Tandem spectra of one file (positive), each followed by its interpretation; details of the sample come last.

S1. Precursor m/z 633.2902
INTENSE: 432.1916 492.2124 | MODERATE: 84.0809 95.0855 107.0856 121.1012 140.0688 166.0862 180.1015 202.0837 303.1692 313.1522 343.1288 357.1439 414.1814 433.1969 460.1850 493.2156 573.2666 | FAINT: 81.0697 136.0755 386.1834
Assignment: By mass alone: 107.0856 C8H11+, 95.0855 C7H11+, 84.0809 C5H10N+, 81.0697 C6H9+. No formula scored well. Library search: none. Retention time: 4.1 min.

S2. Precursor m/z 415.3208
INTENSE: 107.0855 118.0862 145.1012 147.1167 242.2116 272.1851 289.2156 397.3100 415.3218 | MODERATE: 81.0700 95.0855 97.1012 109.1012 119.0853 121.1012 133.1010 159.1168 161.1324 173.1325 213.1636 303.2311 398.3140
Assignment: Ion formula probably C27H43O3+. (p = 0.70). Retention time: 4.1 min.
Assigned peaks: 81.0700 = C6H9+; 95.0855 = C7H11+; 97.1012 = C7H13+; 107.0855 = C8H11+; 109.1012 = C8H13+; 119.0853 = C9H11+; 145.1012 = C11H13+; 147.1167 = C11H15+; 159.1168 = C12H15+; 161.1324 = C12H17+; 173.1325 = C13H17+; 213.1636 = C16H21+; 289.2156 = C19H29O2+; 303.2311 = C20H31O2+; 397.3100 = C27H41O2+ loss of H2O; 415.3218 = precursor

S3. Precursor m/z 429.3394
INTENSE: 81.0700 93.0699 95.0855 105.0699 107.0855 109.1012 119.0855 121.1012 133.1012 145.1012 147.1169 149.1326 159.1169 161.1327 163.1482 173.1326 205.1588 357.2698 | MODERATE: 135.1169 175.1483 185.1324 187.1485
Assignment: By mass alone: 173.1326 C13H17+, 163.1482 C12H19+, 161.1327 C12H17+, 159.1169 C12H15+, 149.1326 C11H17+, 147.1169 C11H15+, 145.1012 C11H13+, 135.1169 C10H15+, 119.0855 C9H11+, 109.1012 C8H13+, 107.0855 C8H11+, 105.0699 C8H9+, 95.0855 C7H11+, 93.0699 C7H9+, 81.0700 C6H9+. Ranked ion formulas (unconfirmed): C25H49O3S+, score 0.32. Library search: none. Retention time: 4.1 min.

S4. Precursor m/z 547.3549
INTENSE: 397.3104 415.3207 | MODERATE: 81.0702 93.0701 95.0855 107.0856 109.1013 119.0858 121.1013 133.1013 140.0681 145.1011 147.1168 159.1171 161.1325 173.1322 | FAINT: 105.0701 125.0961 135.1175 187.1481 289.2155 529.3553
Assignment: By mass alone: 173.1322 C13H17+, 161.1325 C12H17+, 159.1171 C12H15+, 147.1168 C11H15+, 145.1011 C11H13+, 135.1175 C10H15+, 119.0858 C9H11+, 109.1013 C8H13+, 107.0856 C8H11+, 105.0701 C8H9+, 95.0855 C7H11+, 93.0701 C7H9+, 81.0702 C6H9+. Ranked ion formulas (unconfirmed): C31H51N2O4S+, score 0.16. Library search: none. Retention time: 4.1 min.

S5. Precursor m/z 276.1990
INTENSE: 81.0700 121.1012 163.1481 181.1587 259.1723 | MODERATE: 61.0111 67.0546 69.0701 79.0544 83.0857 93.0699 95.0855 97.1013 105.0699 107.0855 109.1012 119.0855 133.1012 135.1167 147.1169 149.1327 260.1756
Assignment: Ion formula probably C14H30NO2S+. (p = 0.74). Retention time: 4.1 min.
Assigned peaks: 61.0111 = C2H5S+; 67.0546 = C5H7+; 69.0701 = C5H9+; 79.0544 = C6H7+; 81.0700 = C6H9+; 83.0857 = C6H11+; 93.0699 = C7H9+; 95.0855 = C7H11+; 97.1013 = C7H13+; 105.0699 = C8H9+; 107.0855 = C8H11+; 109.1012 = C8H13+; 119.0855 = C9H11+; 135.1167 = C10H15+; 147.1169 = C11H15+; 149.1327 = C11H17+; 163.1481 = C12H19+; 181.1587 = C12H21O+ loss of C2H9NOS; 259.1723 = C14H27O2S+ loss of NH3

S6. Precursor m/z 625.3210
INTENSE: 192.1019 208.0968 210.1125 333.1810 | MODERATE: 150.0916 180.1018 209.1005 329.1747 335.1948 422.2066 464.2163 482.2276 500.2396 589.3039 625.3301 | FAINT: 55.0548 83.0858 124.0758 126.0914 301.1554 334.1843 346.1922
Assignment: Likely formula C33H44N4O8 ([M+H]+, ion C33H45N4O8+). Likely class: Tetrapyrroles and derivatives. A better scan would help confirm this. (p = 0.88). Retention time: 4.1 min.
Assigned peaks: 55.0548 = C4H7+; 83.0858 = C6H11+; 124.0758 = C7H10NO+; 126.0914 = C7H12NO+; 150.0916 = C9H12NO+; 180.1018 = C10H14NO2+; 192.1019 = C11H14NO2+; 208.0968 = C11H14NO3+; 210.1125 = C11H16NO3+; 301.1554 = C17H21N2O3+; 333.1810 = C18H25N2O4+; 335.1948 = C18H27N2O4+; 346.1922 = C22H24N3O+; 422.2066 = C24H28N3O4+; 464.2163 = C26H30N3O5+; 482.2276 = C26H32N3O6+; 500.2396 = C26H34N3O7+; 589.3039 = C33H41N4O6+ loss of 2 H2O; 625.3301 = precursor

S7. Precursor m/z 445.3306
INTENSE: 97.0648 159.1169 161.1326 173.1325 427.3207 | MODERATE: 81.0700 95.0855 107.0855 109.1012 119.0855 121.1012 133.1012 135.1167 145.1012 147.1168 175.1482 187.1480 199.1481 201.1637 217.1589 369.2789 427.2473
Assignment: Likely formula C28H44O4 ([M+H]+, ion C28H45O4+). (p = 0.75). Retention time: 4.2 min.
Assigned peaks: 81.0700 = C6H9+; 95.0855 = C7H11+; 97.0648 = C6H9O+; 107.0855 = C8H11+; 109.1012 = C8H13+; 119.0855 = C9H11+; 135.1167 = C10H15+; 145.1012 = C11H13+; 147.1168 = C11H15+; 159.1169 = C12H15+; 161.1326 = C12H17+; 173.1325 = C13H17+; 175.1482 = C13H19+; 187.1480 = C14H19+; 199.1481 = C15H19+; 201.1637 = C15H21+; 217.1589 = C15H21O+; 369.2789 = C25H37O2+ loss of C3H8O2; 427.3207 = C28H43O3+ loss of H2O

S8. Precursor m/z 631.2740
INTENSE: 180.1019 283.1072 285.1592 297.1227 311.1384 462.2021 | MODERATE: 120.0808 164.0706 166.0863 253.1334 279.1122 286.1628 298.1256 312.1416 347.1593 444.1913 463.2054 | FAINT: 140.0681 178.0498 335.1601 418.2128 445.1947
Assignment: By mass alone: 120.0808 C8H10N+. Possible markers: 120.0808 (phenylalanine immonium). No formula scored well. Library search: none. Retention time: 4.2 min.

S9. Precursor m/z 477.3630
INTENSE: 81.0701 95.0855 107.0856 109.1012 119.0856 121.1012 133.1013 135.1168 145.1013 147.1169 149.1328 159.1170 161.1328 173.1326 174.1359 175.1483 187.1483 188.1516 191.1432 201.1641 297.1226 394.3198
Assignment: Ion formula probably C26H50N2NaO4+. Another ion of the same compound would help confirm this. (p = 0.60). Retention time: 4.2 min.
Assigned peaks: 81.0701 = C6H9+; 95.0855 = C7H11+; 107.0856 = C8H11+; 109.1012 = C8H13+; 119.0856 = C9H11+; 135.1168 = C10H15+; 145.1013 = C11H13+; 147.1169 = C11H15+; 149.1328 = C11H17+; 159.1170 = C12H15+; 161.1328 = C12H17+; 173.1326 = C13H17+; 175.1483 = C13H19+; 187.1483 = C14H19+; 191.1432 = C13H19O+; 201.1641 = C15H21+

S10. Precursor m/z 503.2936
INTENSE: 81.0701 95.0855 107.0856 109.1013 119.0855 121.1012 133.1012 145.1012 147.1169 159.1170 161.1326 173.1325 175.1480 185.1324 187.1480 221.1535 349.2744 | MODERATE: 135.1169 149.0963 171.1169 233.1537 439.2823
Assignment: By mass alone: 173.1325 C13H17+, 171.1169 C13H15+, 161.1326 C12H17+, 159.1170 C12H15+, 149.0963 C10H13O+, 147.1169 C11H15+, 145.1012 C11H13+, 135.1169 C10H15+, 119.0855 C9H11+, 109.1013 C8H13+, 107.0856 C8H11+, 95.0855 C7H11+, 81.0701 C6H9+. Ranked ion formulas (unconfirmed): C28H43N2O4S+, score 0.31. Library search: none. Retention time: 4.2 min.

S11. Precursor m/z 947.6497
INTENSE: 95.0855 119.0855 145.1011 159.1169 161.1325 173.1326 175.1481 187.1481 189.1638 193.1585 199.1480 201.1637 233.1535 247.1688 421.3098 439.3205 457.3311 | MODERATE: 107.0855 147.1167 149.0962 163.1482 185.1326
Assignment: By mass alone: 173.1326 C13H17+, 163.1482 C12H19+, 161.1325 C12H17+, 159.1169 C12H15+, 149.0962 C10H13O+, 147.1167 C11H15+, 145.1011 C11H13+, 119.0855 C9H11+, 107.0855 C8H11+, 95.0855 C7H11+. No formula scored well. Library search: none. Retention time: 4.3 min.

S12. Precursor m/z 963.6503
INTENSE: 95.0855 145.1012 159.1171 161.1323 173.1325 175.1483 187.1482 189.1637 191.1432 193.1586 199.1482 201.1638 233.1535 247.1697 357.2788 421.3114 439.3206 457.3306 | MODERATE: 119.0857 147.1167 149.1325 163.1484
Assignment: Likely formula C27H47NO4S ([2M+H]+, ion C54H95N2O8S2+). Likely class: Steroids and steroid derivatives. Another ion of the same compound would help confirm this. (p = 0.88). Retention time: 4.3 min.
Assigned peaks: 95.0855 = C7H11+; 119.0857 = C9H11+; 145.1012 = C11H13+; 147.1167 = C11H15+; 149.1325 = C11H17+; 159.1171 = C12H15+; 161.1323 = C12H17+; 163.1484 = C12H19+; 173.1325 = C13H17+; 175.1483 = C13H19+; 187.1482 = C14H19+; 189.1637 = C14H21+; 191.1432 = C13H19O+; 193.1586 = C13H21O+; 199.1482 = C15H19+; 201.1638 = C15H21+; 233.1535 = C15H21O2+; 247.1697 = C16H23O2+; 357.2788 = C24H37O2+

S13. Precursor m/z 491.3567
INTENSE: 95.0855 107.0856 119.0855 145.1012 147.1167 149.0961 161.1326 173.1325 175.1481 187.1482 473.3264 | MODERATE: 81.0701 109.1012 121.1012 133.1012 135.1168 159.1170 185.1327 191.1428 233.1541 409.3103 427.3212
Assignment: Ranked ion formulas (unconfirmed): C26H51O8+, score 0.74; C27H47N4O4+, score 0.21. The first would be C26H50O8 as [M+H]+. Under C26H51O8+: assigned ions: 233.1541 C15H21O2+, 191.1428 C13H19O+, 187.1482 C14H19+, 185.1327 C14H17+, 175.1481 C13H19+, 173.1325 C13H17+, 161.1326 C12H17+, 159.1170 C12H15+, 149.0961 C10H13O+, 147.1167 C11H15+, 145.1012 C11H13+, 135.1168 C10H15+, 119.0855 C9H11+, 109.1012 C8H13+, 107.0856 C8H11+, 95.0855 C7H11+, 81.0701 C6H9+. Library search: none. Retention time: 4.3 min.

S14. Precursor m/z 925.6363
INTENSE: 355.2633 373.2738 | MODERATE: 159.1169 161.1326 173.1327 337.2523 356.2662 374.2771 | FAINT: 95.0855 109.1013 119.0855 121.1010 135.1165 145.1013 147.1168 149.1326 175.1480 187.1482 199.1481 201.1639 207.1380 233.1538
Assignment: By mass alone: 173.1327 C13H17+, 161.1326 C12H17+, 159.1169 C12H15+, 149.1326 C11H17+, 147.1168 C11H15+, 145.1013 C11H13+, 135.1165 C10H15+, 119.0855 C9H11+, 109.1013 C8H13+, 95.0855 C7H11+. No formula scored well. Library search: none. Retention time: 4.3 min.

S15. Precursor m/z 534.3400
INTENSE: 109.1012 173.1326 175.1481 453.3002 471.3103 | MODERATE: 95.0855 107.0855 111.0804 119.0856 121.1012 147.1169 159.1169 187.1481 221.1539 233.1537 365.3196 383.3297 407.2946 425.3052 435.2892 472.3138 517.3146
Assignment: Likely formula C30H44O7 ([M+NH4]+, ion C30H48NO7+). (p = 0.73). Retention time: 4.3 min.
Assigned peaks: 95.0855 = C7H11+; 107.0855 = C8H11+; 109.1012 = C8H13+; 111.0804 = C7H11O+; 119.0856 = C9H11+; 147.1169 = C11H15+; 159.1169 = C12H15+; 173.1326 = C13H17+; 175.1481 = C13H19+; 187.1481 = C14H19+; 221.1539 = C14H21O2+; 233.1537 = C15H21O2+; 365.3196 = C27H41+; 383.3297 = C27H43O+; 407.2946 = C28H39O2+; 425.3052 = C28H41O3+; 435.2892 = C29H39O3+ loss of CH9NO4; 453.3002 = C29H41O4+ loss of CH7NO3; 471.3103 = C29H43O5+ loss of CH5NO2; 517.3146 = C30H45O7+ loss of NH3

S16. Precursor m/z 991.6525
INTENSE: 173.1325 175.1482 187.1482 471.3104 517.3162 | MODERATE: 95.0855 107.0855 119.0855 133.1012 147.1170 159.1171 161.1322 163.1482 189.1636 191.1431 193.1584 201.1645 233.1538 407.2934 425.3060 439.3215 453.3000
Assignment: By mass alone: 173.1325 C13H17+, 163.1482 C12H19+, 161.1322 C12H17+, 159.1171 C12H15+, 147.1170 C11H15+, 119.0855 C9H11+, 107.0855 C8H11+, 95.0855 C7H11+. No formula scored well. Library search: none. Retention time: 4.4 min.

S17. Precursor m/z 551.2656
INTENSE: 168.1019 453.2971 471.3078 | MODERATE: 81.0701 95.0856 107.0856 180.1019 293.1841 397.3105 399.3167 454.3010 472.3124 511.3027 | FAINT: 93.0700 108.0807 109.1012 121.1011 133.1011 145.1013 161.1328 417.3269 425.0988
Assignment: Likely formula C27H44O8S ([M+Na]+, ion C27H44NaO8S+). Likely class: Steroids and steroid derivatives. A better scan would help confirm this. (p = 0.85). Retention time: 4.4 min.
Assigned peaks: 81.0701 = C6H9+; 93.0700 = C7H9+; 95.0856 = C7H11+; 107.0856 = C8H11+; 109.1012 = C8H13+; 145.1013 = C11H13+; 161.1328 = C12H17+; 453.2971 = C27H42NaO4+ loss of H2O4S; 471.3078 = C27H44NaO5+ loss of SO3

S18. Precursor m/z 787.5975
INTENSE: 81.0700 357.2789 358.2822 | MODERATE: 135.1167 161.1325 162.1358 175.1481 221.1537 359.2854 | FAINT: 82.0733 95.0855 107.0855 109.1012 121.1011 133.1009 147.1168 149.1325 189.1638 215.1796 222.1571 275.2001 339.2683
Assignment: Ion formula C48H81O8+; adduct and structure open. What was isolated is the M+2 isotope of that ion. (p = 0.96). Retention time: 4.4 min.

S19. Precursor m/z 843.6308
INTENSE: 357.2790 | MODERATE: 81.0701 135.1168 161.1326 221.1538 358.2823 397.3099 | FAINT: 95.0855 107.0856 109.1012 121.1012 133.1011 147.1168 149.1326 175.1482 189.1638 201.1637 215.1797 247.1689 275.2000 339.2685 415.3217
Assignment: By mass alone: 161.1326 C12H17+, 149.1326 C11H17+, 147.1168 C11H15+, 135.1168 C10H15+, 109.1012 C8H13+, 107.0856 C8H11+, 95.0855 C7H11+, 81.0701 C6H9+. No formula scored well. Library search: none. Retention time: 4.5 min.

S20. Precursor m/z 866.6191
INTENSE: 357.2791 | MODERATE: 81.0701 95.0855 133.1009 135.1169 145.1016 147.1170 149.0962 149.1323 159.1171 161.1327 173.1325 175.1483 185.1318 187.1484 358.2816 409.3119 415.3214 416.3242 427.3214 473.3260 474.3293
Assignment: By mass alone: 173.1325 C13H17+, 161.1327 C12H17+, 159.1171 C12H15+, 149.1323 C11H17+, 149.0962 C10H13O+, 147.1170 C11H15+, 145.1016 C11H13+, 135.1169 C10H15+, 95.0855 C7H11+, 81.0701 C6H9+. No formula scored well. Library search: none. Retention time: 4.5 min.

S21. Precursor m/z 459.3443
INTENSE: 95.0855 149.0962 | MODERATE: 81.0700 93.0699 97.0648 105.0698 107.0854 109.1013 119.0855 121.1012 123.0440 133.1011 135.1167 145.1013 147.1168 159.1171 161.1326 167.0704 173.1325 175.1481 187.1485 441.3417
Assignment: Ion formula probably C29H47O4+. (p = 0.55). Retention time: 4.5 min.
Assigned peaks: 81.0700 = C6H9+; 93.0699 = C7H9+; 95.0855 = C7H11+; 97.0648 = C6H9O+; 105.0698 = C8H9+; 107.0854 = C8H11+; 109.1013 = C8H13+; 119.0855 = C9H11+; 123.0440 = C7H7O2+; 135.1167 = C10H15+; 145.1013 = C11H13+; 147.1168 = C11H15+; 149.0962 = C10H13O+; 159.1171 = C12H15+; 161.1326 = C12H17+; 167.0704 = C9H11O3+; 173.1325 = C13H17+; 175.1481 = C13H19+; 187.1485 = C14H19+

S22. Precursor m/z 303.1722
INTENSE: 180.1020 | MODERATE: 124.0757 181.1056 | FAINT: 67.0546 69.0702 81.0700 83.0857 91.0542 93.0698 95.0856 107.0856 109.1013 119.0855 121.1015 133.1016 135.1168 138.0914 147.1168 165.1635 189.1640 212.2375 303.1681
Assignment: Ion formula probably C17H23N2O3+. (p = 0.53). Retention time: 4.5 min.
Assigned peaks: 81.0700 = C6H9+; 91.0542 = C7H7+; 95.0856 = C7H11+; 109.1013 = C8H13+; 124.0757 = C7H10NO+; 180.1020 = C10H14NO2+; 303.1681 = precursor

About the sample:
Sample origin: Mus musculus
Mass spectrometer: Q Exactive
Preparation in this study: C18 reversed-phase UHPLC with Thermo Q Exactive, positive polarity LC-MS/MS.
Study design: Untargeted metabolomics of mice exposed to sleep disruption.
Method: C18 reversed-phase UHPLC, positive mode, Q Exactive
Strain: C57BL/6N
Treatment: sleep disruption (group not specified)
Data set: ONR MouseStudy
Accession: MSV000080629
